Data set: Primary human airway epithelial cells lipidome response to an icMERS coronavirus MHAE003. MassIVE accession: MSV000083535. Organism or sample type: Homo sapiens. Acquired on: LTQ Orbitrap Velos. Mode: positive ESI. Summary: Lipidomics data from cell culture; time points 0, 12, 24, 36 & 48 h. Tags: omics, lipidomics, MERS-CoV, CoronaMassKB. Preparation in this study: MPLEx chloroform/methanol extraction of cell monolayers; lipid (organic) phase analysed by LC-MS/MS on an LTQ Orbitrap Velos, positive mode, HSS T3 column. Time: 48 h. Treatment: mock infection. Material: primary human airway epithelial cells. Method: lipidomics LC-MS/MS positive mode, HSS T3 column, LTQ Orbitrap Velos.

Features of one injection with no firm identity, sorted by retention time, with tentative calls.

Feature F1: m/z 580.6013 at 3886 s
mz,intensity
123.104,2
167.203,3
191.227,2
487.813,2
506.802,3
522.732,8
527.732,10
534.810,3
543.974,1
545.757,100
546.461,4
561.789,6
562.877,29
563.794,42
Tentative composition C38H78NO2+. This scan alone may not settle the call. Much of the strong signal is not assigned to this ion.

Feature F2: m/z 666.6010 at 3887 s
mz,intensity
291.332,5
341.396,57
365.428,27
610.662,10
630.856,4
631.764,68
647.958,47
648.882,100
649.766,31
Tentative composition C41H80NO5+. This scan alone may not settle the call.

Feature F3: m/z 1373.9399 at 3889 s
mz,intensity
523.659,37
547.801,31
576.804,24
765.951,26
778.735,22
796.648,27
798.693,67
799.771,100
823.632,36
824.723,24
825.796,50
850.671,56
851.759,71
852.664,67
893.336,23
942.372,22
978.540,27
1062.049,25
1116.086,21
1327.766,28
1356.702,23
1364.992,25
Tentative composition C75H139O17P2+. Another ion of the same compound would help confirm this. Much of the strong signal is not assigned to this ion.

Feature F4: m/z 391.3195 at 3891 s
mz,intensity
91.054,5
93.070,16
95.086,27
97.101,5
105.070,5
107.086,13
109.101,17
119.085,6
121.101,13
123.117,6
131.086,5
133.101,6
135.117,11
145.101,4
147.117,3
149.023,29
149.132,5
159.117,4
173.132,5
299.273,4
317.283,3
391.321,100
Ion formula C25H43O3+; adduct and structure open.
Assigned peaks: 91.054 = C7H7+; 93.070 = C7H9+; 95.086 = C7H11+; 97.101 = C7H13+; 105.070 = C8H9+; 107.086 = C8H11+; 109.101 = C8H13+; 119.085 = C9H11+; 121.101 = C9H13+; 123.117 = C9H15+; 131.086 = C10H11+; 133.101 = C10H13+; 135.117 = C10H15+; 145.101 = C11H13+; 147.117 = C11H15+; 149.132 = C11H17+; 159.117 = C12H15+; 173.132 = C13H17+; 299.273 = C22H35+; 317.283 = C22H37O+; 391.321 = C25H43O3+ (precursor)

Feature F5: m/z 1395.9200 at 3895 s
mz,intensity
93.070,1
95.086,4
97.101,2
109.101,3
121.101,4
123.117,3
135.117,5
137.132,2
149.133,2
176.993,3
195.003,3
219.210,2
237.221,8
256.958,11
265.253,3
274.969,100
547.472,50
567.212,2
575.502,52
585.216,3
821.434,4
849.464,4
C75H138NaO17P2+; most likely C75H138O17P2 as [M+Na]+. No structure assigned. Likely class: Glycerophospholipids.
Assigned peaks: 95.086 = C7H11+; 135.117 = C10H15+; 237.221 = C16H29O+; 256.958 = C3H8NaO8P2+; 274.969 = C3H10NaO9P2+

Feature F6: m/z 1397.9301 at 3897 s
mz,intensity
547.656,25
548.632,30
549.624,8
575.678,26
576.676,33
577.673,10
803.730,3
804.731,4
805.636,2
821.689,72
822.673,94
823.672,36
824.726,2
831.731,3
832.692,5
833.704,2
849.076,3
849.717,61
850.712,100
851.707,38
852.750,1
Tentative composition C75H138NaO17P2+. What was isolated is the M+2 isotope of that ion.

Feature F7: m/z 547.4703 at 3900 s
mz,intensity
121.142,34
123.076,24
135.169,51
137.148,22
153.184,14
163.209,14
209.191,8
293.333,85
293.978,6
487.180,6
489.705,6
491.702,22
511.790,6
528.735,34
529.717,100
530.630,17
Ion formula C35H63O4+; adduct and structure open. This scan alone may not settle the call.

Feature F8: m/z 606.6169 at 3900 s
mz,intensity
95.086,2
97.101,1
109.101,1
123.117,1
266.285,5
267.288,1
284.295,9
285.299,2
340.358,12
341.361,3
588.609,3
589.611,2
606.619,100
Tentatively the lipid Cer 40:0;O2 (C40H81NO3, [M+H-H2O]+).
Assigned peaks: 95.086 = C7H11+; 97.101 = C7H13+; 109.101 = C8H13+; 123.117 = C9H15+; 266.285 = C18H36N+; 284.295 = C18H38NO+; 340.358 = C22H46NO+; 588.609 = C40H78NO+; 606.619 = C40H80NO2+ (precursor)
